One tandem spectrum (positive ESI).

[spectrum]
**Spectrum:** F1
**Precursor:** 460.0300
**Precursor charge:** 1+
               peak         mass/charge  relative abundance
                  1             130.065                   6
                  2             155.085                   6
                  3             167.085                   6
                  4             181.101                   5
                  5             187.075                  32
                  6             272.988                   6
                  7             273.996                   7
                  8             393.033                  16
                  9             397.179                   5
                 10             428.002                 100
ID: Small ions: 155.085 C12H11+, 130.065 C9H8N+. Retention 4.9 min.

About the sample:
Organism: Pseudomonas
Acquired on: Q Exactive
Preparation in this study: Crude Pseudomonas extract fractionated by SPE (20-100%) and numbered chromatographic fractions; LC-MS/MS on a Q Exactive.
Fraction: 12
Data set: Fractions Pseudomonas
